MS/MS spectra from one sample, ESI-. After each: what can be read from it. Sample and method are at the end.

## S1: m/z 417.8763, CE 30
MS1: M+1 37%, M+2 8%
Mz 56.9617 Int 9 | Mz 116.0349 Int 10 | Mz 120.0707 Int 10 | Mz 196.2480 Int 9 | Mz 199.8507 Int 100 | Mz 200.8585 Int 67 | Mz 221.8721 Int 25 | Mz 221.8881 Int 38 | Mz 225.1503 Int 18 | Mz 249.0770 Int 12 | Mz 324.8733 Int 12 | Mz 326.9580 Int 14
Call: Reads as inorganic or metal-containing ion. Observed at 215 s.

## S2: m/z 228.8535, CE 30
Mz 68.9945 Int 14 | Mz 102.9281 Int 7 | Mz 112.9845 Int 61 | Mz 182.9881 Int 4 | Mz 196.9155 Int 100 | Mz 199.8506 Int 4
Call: Reads as inorganic or metal-containing ion. The spectrum may be mixed. Observed at 229 s.

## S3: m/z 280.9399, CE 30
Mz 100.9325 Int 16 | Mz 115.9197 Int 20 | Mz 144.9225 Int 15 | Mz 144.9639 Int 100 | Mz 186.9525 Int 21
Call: Reads as inorganic or metal-containing ion. The spectrum may be mixed. Observed at 231 s.

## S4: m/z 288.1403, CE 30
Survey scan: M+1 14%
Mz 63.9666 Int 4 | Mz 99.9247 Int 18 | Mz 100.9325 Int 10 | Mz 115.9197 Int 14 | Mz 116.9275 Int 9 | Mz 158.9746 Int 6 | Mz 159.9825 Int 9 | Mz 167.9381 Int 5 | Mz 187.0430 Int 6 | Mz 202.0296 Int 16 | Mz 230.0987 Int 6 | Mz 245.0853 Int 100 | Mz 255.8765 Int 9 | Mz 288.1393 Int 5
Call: Formula candidates: C20H18NO- (36% of fragment height). Observed at 235 s.

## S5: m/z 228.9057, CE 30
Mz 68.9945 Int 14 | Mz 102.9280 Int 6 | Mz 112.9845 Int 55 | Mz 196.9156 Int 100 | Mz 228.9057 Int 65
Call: Reads as inorganic or metal-containing ion. Observed at 236 s.

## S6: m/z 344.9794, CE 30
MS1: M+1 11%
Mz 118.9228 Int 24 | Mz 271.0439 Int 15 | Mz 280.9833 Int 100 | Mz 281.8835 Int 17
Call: Reads as inorganic or metal-containing ion. Observed at 237 s.

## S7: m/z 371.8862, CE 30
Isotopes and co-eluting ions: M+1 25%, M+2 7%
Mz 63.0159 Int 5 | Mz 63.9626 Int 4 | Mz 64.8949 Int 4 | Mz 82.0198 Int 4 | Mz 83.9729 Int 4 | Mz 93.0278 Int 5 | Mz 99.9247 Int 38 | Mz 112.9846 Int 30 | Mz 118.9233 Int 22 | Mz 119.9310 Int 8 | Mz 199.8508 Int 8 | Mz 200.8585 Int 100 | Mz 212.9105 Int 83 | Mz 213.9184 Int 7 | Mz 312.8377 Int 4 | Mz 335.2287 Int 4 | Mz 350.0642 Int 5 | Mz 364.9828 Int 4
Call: Reads as inorganic or metal-containing ion. Observed at 240 s.

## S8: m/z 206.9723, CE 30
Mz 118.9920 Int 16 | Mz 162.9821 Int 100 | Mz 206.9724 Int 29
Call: Reads as inorganic or metal-containing ion. This scan alone may not settle the call. Observed at 240 s.

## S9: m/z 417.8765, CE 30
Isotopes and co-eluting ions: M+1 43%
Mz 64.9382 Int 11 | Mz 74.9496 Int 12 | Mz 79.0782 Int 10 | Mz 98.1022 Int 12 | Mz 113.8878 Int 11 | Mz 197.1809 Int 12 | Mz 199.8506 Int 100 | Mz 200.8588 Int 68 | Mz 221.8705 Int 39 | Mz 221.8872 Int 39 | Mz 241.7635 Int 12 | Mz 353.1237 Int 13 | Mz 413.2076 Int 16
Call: Reads as inorganic or metal-containing ion. Observed at 241 s.

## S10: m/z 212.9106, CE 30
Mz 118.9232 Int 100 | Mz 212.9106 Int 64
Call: Reads as inorganic or metal-containing ion. Observed at 242 s.

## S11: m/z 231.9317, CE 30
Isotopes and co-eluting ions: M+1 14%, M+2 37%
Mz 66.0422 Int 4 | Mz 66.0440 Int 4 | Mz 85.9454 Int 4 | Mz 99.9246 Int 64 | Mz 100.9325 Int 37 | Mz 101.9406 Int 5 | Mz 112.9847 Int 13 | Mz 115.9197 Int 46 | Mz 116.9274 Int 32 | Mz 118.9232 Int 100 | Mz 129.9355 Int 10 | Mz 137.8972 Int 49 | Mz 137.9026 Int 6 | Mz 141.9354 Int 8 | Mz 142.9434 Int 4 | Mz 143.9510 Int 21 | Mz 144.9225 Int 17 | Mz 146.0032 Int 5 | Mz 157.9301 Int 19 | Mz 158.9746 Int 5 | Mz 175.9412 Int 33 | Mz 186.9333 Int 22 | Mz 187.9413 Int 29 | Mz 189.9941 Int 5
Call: Reads as inorganic or metal-containing ion. Observed at 242 s.

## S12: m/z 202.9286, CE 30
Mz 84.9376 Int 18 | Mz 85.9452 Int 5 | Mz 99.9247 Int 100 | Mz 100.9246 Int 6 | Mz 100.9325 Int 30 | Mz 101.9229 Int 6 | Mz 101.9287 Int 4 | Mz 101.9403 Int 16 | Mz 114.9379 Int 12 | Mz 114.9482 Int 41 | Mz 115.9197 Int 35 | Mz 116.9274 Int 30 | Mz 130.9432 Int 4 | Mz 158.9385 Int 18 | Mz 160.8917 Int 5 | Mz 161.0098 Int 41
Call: Reads as inorganic or metal-containing ion. Observed at 244 s.

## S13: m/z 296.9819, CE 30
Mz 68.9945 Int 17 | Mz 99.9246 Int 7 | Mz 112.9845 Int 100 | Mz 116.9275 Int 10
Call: Reads as inorganic or metal-containing ion. Observed at 244 s.

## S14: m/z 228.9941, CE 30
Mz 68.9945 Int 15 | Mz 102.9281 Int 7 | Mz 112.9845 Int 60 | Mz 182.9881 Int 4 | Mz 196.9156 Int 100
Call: Ion formula C4H3F6O4-; adduct and structure open. The spectrum may be mixed. Observed at 246 s.

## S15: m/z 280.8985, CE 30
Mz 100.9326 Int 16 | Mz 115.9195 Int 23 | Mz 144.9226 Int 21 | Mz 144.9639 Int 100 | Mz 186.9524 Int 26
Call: Reads as inorganic or metal-containing ion. The spectrum may be mixed. Observed at 249 s.

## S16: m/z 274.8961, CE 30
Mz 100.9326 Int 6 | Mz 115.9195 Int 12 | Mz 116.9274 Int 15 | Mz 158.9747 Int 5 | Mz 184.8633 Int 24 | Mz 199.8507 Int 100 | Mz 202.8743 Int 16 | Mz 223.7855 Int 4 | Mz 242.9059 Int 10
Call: Reads as inorganic or metal-containing ion. Observed at 249 s.

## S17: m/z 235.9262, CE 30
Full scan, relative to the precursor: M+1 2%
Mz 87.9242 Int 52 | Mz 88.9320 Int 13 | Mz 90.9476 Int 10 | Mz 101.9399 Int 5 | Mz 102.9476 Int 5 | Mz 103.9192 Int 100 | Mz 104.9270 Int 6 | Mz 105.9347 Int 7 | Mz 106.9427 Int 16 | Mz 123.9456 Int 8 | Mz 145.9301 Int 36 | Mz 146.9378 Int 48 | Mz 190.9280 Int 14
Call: Reads as inorganic or metal-containing ion. Observed at 250 s.

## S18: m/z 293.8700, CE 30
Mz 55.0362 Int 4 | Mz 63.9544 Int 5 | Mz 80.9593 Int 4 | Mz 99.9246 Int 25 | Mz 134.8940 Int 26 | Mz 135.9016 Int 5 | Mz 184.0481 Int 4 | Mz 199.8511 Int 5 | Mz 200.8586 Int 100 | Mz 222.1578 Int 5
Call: Reads as inorganic or metal-containing ion. Observed at 252 s.

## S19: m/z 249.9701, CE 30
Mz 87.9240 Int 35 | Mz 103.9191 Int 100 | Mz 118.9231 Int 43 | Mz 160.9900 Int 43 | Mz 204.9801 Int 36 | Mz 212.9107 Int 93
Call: Reads as inorganic or metal-containing ion. The spectrum may be mixed. Observed at 255 s.

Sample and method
Mass spectrometer: Thermo Q Exactive HF-X Orbitrap
Study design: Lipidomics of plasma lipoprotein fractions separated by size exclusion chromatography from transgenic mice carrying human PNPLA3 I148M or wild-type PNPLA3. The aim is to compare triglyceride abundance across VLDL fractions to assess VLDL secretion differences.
Preparation in this study: Plasma fractionated by FPLC (Superose 6); lipids extracted with MTBE/methanol/water with SPLASH internal standard; reversed-phase C30 LC-MS, Q Exactive HF-X, polarity switching, 200-1400 m/z.
Run type: pooled QC
Method: reversed phase C30, polarity switching
Sample: sample source: Plasma VLDL Fraction; chromatography: Reversed phase; Thermo Accucore C30 (150 x 2.1 mm, 2.6 µm)
Study: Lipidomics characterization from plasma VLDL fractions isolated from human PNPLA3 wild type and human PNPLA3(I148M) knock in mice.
